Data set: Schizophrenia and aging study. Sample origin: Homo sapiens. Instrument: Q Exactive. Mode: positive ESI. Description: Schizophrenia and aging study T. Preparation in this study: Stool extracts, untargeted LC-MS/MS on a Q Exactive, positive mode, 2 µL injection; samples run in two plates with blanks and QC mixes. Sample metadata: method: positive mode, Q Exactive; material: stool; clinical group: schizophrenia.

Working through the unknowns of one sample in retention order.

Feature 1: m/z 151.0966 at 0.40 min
(82.014, 61)
(86.993, 55)
(89.060, 999) [C4H9O2+ (piece *CCOCCO)]
(90.063, 45)
(100.024, 182)
(105.003, 66)
(110.009, 78)
(128.019, 393)
(129.020, 50)
(134.097, 47)
-> Likely Triethylene glycol, OCCOCCOCCO (C6H14O4, [M+H]+). Class: Organooxygen compounds. Confidence 0.79.
Ranked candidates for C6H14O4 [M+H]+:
79% Triethylene glycol, OCCOCCOCCO
21% not listed

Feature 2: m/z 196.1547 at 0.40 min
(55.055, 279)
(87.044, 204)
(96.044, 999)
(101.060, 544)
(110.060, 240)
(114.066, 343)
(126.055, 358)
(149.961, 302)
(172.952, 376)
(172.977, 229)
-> Tentative composition C8H22NO4+. This spectrum alone may not be enough to confirm it.

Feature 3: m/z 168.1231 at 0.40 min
(84.960, 127)
(89.060, 999) [C4H9O2+ loss of C2H9NO2]
(128.020, 58)
(130.982, 111)
(133.086, 98) [C6H13O3+ loss of H2O + NH3]
(144.998, 269)
(146.030, 53)
(149.107, 125)
(151.087, 79)
(151.097, 507) [C6H15O4+ loss of NH3]
-> Tentatively Triethylene glycol, OCCOCCOCCO (C6H14O4, [M+NH4]+). Confidence 0.69.
Ranked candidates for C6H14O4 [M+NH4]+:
69% Triethylene glycol, OCCOCCOCCO
31% not listed

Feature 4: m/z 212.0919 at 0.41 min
(70.065, 125) [C4H8N+ loss of C6H6O4]
(87.044, 672) [C4H7O2+ loss of C6H7NO2]
(88.076, 66) [C4H10NO+ loss of C6H4O3]
(112.087, 73)
(113.964, 64)
(126.055, 999) [C6H8NO2+ loss of C4H6O2]
(127.058, 57)
(128.951, 55)
(193.931, 72)
(212.092, 587) [C10H14NO4+ precursor]
-> C10H14NO4+; most likely C10H13NO4 as [M+H]+. No structure assigned. Confidence 0.75.
Ranked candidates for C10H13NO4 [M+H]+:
18% 4-(3-hydroxy-2-methyl-4-oxo-1-pyridinyl)butanoic acid, Cc1c(O)c(=O)ccn1CCCC(=O)O
4% 4-[5-hydroxy-2-(hydroxymethyl)pyridin-1-ium-1-yl]butanoate, O=C([O-])CCC[n+]1cc(O)ccc1CO
78% not listed

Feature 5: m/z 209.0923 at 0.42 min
(71.049, 175) [C4H7O+ loss of C6H6N2O2]
(97.065, 284) [C6H9O+ loss of C4H4N2O2]
(105.034, 69) [C7H5O+ loss of C3H8N2O2]
(129.018, 60)
(139.050, 180) [C6H7N2O2+ loss of C4H6O]
(149.060, 172) [C9H9O2+ loss of CH4N2O]
(187.917, 60)
(191.081, 67) [C10H11N2O2+ loss of H2O]
(192.102, 65)
(209.092, 999) [C10H13N2O3+ precursor]
-> Tentative composition C10H13N2O3+. Confidence 0.82.

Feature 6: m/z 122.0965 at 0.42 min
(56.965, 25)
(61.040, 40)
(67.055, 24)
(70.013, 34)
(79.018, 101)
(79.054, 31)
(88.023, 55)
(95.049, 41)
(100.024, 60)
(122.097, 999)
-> The ion is C8H12N+. This scan alone may not settle the call.

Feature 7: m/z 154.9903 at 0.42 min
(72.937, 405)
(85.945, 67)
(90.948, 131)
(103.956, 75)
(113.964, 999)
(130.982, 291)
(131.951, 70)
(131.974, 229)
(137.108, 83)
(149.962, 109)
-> Likely inorganic or metal-containing ion. Confidence 0.80.

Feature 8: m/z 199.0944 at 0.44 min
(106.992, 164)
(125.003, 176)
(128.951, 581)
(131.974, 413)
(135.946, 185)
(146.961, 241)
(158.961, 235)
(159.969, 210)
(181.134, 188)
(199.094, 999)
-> No annotation.
